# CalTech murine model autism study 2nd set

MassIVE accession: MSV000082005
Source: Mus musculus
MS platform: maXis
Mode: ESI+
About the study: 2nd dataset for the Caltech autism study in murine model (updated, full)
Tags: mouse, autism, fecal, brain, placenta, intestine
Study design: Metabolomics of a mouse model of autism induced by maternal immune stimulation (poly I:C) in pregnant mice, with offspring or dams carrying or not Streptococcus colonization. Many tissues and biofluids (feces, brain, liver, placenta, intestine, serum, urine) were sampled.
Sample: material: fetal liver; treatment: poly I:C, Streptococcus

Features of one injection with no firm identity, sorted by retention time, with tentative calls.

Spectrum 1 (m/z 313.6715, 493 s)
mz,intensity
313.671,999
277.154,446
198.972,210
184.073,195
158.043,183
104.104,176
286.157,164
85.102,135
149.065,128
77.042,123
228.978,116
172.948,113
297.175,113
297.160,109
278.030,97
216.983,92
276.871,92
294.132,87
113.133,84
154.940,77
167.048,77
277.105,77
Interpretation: Fragments with one fitting formula: 113.133 C8H17+, 85.102 C6H13+. No formula scored well. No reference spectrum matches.

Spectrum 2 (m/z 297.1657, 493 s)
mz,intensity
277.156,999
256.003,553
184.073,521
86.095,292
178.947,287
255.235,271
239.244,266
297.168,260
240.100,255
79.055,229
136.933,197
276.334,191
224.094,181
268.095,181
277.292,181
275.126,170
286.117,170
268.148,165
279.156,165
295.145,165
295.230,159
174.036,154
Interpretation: Fragments with one fitting formula: 86.095 C5H12N+, 79.055 C6H7+. No formula scored well. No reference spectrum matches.

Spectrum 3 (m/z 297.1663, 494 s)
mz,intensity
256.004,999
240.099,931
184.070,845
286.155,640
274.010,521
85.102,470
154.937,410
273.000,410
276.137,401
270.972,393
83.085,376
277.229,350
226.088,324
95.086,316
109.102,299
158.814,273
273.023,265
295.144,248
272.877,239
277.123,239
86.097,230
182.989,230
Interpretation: Fragments with one fitting formula: 95.086 C7H11+, 86.097 C5H12N+, 85.102 C6H13+, 83.085 C6H11+. Possible markers: 86.097 (leucine or isoleucine immonium). No formula scored well. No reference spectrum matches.

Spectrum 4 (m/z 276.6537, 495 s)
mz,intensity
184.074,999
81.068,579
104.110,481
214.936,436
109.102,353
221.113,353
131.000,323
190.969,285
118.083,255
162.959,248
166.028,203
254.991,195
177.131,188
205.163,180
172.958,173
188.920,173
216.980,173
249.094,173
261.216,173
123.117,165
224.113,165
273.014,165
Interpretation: No formula scored well. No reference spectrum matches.

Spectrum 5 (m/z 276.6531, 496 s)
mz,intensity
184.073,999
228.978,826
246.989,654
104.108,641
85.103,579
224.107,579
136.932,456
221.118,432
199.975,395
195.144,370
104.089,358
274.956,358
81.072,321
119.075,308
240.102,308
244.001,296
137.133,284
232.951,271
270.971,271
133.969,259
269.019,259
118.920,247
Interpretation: No formula scored well. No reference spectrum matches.

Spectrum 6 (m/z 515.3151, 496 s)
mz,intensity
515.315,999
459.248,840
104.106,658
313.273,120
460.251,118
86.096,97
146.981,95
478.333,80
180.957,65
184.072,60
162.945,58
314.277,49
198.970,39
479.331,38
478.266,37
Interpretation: Mass differences fit C4H8 to 459.248. Fragments with one fitting formula: 104.106 C5H14NO+, 86.096 C5H12N+. Possible markers: 104.106 (choline). Formula candidates: C26H47N2O6S+ 0.14. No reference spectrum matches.

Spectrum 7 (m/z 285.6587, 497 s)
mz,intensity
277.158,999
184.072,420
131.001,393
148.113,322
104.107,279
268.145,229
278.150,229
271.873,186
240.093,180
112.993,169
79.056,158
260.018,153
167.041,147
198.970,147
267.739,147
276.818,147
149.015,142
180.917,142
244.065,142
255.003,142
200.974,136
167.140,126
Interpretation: No formula scored well. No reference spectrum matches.

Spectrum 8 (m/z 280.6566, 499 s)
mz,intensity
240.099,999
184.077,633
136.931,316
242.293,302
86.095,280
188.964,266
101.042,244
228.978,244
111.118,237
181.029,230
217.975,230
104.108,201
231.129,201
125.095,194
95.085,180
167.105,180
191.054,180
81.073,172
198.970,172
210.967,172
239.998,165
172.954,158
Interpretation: Reads as inorganic or metal-containing ion. This scan alone may not settle the call. Estimated probability 0.75.

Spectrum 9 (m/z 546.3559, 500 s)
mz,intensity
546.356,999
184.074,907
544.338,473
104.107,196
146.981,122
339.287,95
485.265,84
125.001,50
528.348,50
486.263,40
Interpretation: Probably LPC 20:3, C28H52NO7P, as [M+H]+. Estimated probability 0.81.
Peaks: m/z 104.107 C5H14NO+; m/z 184.074 C5H15NO4P+; m/z 339.287 C21H39O3+; m/z 546.356 C28H53NO7P+ (precursor)

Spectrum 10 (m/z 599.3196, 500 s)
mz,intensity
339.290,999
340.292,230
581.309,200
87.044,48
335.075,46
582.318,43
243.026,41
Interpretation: Probably LPI 18:1, C27H51O12P, as [M+H]+. Estimated probability 0.74.
Peaks: m/z 87.044 C4H7O2+; m/z 243.026 C6H12O8P+; m/z 335.075 C9H20O11P+; m/z 339.290 C21H39O3+; m/z 581.309 C27H50O11P+ loss of H2O

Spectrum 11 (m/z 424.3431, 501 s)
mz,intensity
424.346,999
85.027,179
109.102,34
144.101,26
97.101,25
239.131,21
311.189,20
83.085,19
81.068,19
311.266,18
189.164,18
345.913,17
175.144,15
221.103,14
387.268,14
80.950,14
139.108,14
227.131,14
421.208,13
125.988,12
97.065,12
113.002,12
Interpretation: Formula candidates: C25H46NO4+ 0.62. Under C25H46NO4+: fragments: 189.164 C14H21+, 144.101 C7H14NO2+, 109.102 C8H13+, 97.101 C7H13+, 97.065 C6H9O+, 85.027 C4H5O2+, 83.085 C6H11+. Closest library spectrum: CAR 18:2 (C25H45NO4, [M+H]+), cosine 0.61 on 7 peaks; too weak to name it.

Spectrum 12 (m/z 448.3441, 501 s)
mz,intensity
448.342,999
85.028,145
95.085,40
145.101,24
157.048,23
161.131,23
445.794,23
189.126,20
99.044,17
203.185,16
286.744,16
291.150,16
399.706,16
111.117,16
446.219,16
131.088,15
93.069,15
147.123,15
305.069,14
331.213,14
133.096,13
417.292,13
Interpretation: Tentative composition C27H46NO4+. Estimated probability 0.63.
Peaks: m/z 85.028 C4H5O2+; m/z 93.069 C7H9+; m/z 95.085 C7H11+; m/z 99.044 C5H7O2+; m/z 111.117 C8H15+; m/z 145.101 C11H13+; m/z 157.048 C7H9O4+; m/z 161.131 C12H17+; m/z 189.126 C13H17O+; m/z 448.342 C27H46NO4+ (precursor)

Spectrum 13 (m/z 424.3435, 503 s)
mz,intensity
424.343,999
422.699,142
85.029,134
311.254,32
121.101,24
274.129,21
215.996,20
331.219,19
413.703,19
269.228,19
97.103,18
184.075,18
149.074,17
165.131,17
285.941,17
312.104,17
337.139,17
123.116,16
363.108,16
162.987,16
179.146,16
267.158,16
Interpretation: Tentative composition C25H46NO4+.

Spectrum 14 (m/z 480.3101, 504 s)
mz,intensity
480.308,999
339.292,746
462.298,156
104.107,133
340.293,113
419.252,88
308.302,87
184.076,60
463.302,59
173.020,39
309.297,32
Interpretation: Composition C23H47NO7P+; not identified further. This scan alone may not settle the call.

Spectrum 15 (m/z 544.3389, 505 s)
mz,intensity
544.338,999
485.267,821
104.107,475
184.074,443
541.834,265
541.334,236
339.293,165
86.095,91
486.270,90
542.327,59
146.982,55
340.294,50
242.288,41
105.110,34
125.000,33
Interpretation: Tentative composition C26H52NNaO7P+. This scan alone may not settle the call.
